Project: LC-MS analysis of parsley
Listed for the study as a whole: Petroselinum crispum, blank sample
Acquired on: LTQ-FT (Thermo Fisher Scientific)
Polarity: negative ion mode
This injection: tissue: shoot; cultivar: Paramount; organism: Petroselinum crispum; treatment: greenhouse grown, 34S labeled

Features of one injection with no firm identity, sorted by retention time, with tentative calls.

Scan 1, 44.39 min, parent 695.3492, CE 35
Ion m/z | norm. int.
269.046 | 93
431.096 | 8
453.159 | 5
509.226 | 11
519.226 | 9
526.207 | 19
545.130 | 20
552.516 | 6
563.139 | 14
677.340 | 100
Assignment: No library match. Tentative formulas, best first: C33H51N4O12- 0.12. Precursor loses H2O to 677.340. The spectrum may be mixed.

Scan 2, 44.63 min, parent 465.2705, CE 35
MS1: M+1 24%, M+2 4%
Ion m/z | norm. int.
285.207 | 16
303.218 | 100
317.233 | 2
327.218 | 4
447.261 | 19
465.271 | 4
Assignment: Tentative composition C22H41O10-. Estimated probability 0.77.
Assigned peaks: 285.207: C16H29O4-; 303.218: C16H31O5-; 327.218: C18H31O5-; 447.261: C22H39O9- (H2O lost); 465.271: C22H41O10- precursor

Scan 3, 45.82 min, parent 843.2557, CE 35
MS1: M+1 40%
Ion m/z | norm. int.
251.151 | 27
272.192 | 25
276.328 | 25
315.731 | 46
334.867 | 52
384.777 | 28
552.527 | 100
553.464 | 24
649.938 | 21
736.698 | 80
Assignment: Tentative composition C37H47O22-. Much of the strong signal is not assigned to this ion.

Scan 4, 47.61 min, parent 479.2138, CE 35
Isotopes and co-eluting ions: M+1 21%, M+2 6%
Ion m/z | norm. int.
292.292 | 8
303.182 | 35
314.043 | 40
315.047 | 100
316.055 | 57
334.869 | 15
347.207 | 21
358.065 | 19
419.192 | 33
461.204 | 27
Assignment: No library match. No confident formula. Precursor loses H2O to 461.204, C2H4O2 to 419.192, C6H8O6 to 303.182.

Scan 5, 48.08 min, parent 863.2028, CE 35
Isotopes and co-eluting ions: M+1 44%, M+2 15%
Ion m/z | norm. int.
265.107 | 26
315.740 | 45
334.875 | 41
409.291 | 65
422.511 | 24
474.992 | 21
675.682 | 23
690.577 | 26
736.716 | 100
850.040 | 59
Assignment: Tentative composition C42H39O20-. Much of the strong signal is not assigned to this ion.

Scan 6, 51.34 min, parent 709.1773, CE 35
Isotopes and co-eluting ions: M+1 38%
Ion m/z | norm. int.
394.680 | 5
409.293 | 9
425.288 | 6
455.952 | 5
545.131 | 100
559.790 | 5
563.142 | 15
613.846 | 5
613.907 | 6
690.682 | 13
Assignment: Tentative composition C35H33O16-. Class: Flavonoids. Estimated probability 0.68.
Assigned peaks: 545.131: C26H25O13-; 563.142: C26H27O14-

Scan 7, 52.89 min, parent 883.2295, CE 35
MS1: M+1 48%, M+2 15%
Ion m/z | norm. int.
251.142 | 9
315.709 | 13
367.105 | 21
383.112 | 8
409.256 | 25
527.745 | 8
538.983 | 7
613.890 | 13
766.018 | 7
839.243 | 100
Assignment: Tentative composition C42H43O21-. Estimated probability 0.57.
Assigned peaks: 367.105: C17H19O9-; 383.112: C21H19O7-; 839.243: C41H43O19- (CO2 lost)

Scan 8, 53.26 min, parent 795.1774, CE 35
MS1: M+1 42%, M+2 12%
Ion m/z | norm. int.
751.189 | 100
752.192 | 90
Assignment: Tentative composition C38H35O19-. Estimated probability 0.88.
Assigned peaks: 751.189: C37H35O17- (CO2 lost)

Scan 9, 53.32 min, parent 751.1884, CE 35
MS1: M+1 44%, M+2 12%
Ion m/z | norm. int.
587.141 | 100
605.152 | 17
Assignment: Likely formula C37H36O17 ([M-H]-, ion C37H35O17-). Estimated probability 0.72.
Assigned peaks: 587.141: C28H27O14-; 605.152: C28H29O15-

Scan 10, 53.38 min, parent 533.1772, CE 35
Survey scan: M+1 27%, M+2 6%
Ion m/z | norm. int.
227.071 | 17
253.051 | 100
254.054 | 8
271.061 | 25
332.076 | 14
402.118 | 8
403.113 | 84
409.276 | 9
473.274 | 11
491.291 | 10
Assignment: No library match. Tentative formulas, best first: C25H29N2O11- 0.50.

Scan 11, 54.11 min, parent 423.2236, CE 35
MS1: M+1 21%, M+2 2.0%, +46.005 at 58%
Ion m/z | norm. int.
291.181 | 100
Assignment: Likely formula C19H36O10 ([M-H]-, ion C19H35O10-). Estimated probability 0.70.
Assigned peaks: 291.181: C14H27O6-
Structure candidates for C19H36O10 [M-H]-, most likely first: CCCCCCCCOC1OC(COC2OCC(O)C(O)C2O)C(O)C(O)C1O (0.10); CCCCCCCCOC1OC(CO)C(O)C(O)C1OC1OCC(O)C(O)C1O (0.04); not listed (0.86)

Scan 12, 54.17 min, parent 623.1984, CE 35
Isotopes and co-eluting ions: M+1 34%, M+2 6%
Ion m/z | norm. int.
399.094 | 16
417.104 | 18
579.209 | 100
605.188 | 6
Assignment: Tentative composition C29H35O15-. Estimated probability 0.55.
Assigned peaks: 399.094: C17H19O11-; 417.104: C17H21O12-; 579.209: C28H35O13- (CO2 lost); 605.188: C29H33O14- (H2O lost)

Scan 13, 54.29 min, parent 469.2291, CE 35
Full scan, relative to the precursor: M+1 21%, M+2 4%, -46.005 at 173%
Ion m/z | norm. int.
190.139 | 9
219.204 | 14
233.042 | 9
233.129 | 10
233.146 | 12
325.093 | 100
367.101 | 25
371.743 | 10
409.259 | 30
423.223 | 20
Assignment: Tentative composition C20H37O12-. This ion alone may not settle the call. Much of the strong signal is not assigned to this ion.

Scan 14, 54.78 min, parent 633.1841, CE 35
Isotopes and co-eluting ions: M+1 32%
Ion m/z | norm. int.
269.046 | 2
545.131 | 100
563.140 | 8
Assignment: Tentative composition C30H33O15-. This scan alone may not settle the call. Estimated probability 0.86.
Assigned peaks: 545.131: C26H25O13- (C4H8O2 lost); 563.140: C26H27O14- (C4H6O lost)

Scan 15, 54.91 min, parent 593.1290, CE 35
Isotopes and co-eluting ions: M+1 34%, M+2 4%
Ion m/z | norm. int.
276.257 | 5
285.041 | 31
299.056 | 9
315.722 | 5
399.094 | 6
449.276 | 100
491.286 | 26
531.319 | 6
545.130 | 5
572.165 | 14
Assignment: Tentative composition C30H25O13-. Much of the strong signal is not assigned to this ion.

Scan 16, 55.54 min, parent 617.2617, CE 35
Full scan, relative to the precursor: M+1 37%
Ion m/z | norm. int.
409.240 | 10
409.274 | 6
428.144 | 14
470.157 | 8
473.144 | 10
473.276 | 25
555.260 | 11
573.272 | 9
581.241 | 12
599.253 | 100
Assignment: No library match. No confident formula. Precursor loses H2O to 599.253, 2 H2O to 581.241.

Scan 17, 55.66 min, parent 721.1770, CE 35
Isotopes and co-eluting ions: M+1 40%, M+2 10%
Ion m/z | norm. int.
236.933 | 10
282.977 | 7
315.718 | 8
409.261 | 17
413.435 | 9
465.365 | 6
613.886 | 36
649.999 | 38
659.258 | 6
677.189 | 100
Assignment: Tentative composition C36H33O16-. Estimated probability 0.55.
Assigned peaks: 677.189: C35H33O14- (CO2 lost)

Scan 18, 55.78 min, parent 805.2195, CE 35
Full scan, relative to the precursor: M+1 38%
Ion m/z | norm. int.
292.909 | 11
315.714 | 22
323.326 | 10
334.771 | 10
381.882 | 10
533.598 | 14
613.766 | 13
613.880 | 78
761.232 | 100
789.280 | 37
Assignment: Tentative composition C37H41O20-. Much of the strong signal is not assigned to this ion.

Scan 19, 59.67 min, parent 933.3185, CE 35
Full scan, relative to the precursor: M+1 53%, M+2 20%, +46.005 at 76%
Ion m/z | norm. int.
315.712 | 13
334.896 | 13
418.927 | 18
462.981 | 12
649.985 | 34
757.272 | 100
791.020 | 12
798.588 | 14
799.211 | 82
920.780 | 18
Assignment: Tentative composition C48H53O19-. Estimated probability 0.53.
Assigned peaks: 757.272: C38H45O16-; 799.211: C38H39O19-
Structure candidates for C48H54O19 [M-H]-, most likely first: COc1cc(C=CC(=O)OCC2OC(Oc3c(OC)cc(CC4COC(c5cc(OC)c(O)c(OC)c5)C4CO)cc3OC)C(O)C(O)C2OC(=O)C=Cc2ccc(O)c(OC)c2)ccc1O (0.09); COc1cc(C=CC(=O)OCC2OC(Oc3c(OC)cc4c(c3OC)C(c3cc(OC)c(O)c(OC)c3)C(CO)C(CO)C4)C(O)C(O)C2OC(=O)C=Cc2ccc(O)c(OC)c2)ccc1O (0.07); not listed (0.84)

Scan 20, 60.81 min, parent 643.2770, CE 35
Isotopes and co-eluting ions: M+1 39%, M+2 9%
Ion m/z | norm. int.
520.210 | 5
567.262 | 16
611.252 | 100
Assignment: Likely formula C35H40N4O8 ([M-H]-, ion C35H39N4O8-). Estimated probability 0.78.
Assigned peaks: 520.210: C28H30N3O7-; 567.262: C33H35N4O5- (C2H4O3 lost); 611.252: C34H35N4O7- (CH4O lost)
Structure candidates for C35H40N4O8 [M-H]-, most likely first: C=CC1=C(C)C(Cc2[nH]c(C3c4[nH]c(Cc5[nH]c(C=O)c(C)c5CCO)c(C)c4C(=O)C3C(=O)OC)c(CCC(=O)O)c2C)NC1=O (0.27); C=CC1=C(C)C(CC2=NC(=C3c4[nH]c(Cc5[nH]c(C=O)c(C)c5CCO)c(C)c4C(=O)C3C(=O)OC)C(CCC(=O)O)C2C)NC1=O (0.06); C=CC1C(=O)NC(Cc2[nH]c(C3c4[nH]c(Cc5[nH]c(C=O)c(C)c5CCO)c(C)c4C(=O)C3C(=O)OC)c(CCC(=O)O)c2C)=C1C (0.03); not listed (0.64)

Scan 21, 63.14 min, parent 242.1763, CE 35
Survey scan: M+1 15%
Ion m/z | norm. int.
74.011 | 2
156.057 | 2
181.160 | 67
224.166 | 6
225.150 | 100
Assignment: Tentative composition C13H24NO3-. The call may need more than this one scan. Estimated probability 0.79.
Assigned peaks: 181.160: C12H21O- (CH3NO2 lost); 224.166: C13H22NO2- (H2O lost); 225.150: C13H21O3- (NH3 lost)
Structure candidates for C13H25NO3 [M-H]-, most likely first: 13-amino-13-oxotridecanoic acid, NC(=O)CCCCCCCCCCCC(=O)O (in silico) (0.14); not listed (0.86)

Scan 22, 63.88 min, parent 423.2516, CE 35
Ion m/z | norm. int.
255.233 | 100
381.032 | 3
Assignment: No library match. Tentative formulas, best first: C20H40O7P- 0.72. If right, neutral C20H41O7P, [M-H]-.

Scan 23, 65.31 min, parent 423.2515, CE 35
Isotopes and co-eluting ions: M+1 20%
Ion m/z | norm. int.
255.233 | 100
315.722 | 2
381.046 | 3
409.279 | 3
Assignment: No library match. Tentative formulas, best first: C20H40O7P- 0.74. If right, neutral C20H41O7P, [M-H]-.

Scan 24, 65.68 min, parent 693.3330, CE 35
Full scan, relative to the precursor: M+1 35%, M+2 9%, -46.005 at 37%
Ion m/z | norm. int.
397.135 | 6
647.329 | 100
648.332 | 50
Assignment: Tentative composition C32H53O16-. Estimated probability 0.53.
Assigned peaks: 397.135: C15H25O12-; 647.329: C31H51O14- (CH2O2 lost)

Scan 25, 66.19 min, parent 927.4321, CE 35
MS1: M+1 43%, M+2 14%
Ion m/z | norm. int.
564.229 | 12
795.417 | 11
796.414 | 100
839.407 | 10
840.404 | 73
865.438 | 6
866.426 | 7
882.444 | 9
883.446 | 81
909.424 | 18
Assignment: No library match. No confident formula. Precursor loses H2O to 909.424, CO2 to 883.446.

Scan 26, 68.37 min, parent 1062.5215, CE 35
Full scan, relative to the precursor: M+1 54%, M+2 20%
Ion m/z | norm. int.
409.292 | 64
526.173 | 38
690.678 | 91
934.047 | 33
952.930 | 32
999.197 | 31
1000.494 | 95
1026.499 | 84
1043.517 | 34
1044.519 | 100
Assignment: Tentative composition C46H72N13O16-.

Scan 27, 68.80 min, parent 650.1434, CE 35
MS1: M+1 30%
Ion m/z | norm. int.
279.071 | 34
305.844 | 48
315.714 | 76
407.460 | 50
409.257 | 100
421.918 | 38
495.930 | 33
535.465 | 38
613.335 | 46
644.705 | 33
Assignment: Tentative composition C29H29O17-. What was isolated is the M+1 isotope of that ion.

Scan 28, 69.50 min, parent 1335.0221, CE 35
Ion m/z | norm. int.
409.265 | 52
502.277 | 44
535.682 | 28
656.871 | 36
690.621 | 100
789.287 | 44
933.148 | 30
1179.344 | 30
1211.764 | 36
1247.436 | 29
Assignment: Tentative composition C81H141NO11P-. Much of the strong signal is not assigned to this ion.

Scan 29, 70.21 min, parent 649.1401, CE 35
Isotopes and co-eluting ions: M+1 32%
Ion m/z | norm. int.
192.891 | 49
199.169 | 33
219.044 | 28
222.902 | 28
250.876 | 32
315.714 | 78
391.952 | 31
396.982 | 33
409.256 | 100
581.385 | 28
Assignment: Tentative composition C29H29O17-. Much of the strong signal is not assigned to this ion.

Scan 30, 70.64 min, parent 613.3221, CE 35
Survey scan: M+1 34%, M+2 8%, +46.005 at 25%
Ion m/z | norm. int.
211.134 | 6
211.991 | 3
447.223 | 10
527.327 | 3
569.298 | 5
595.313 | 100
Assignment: Tentative composition C31H49O12-. This scan alone may not settle the call. Estimated probability 0.74.
Assigned peaks: 211.134: C12H19O3-; 447.223: C21H35O10-; 569.298: C29H45O11- (C2H4O lost); 595.313: C31H47O11- (H2O lost)
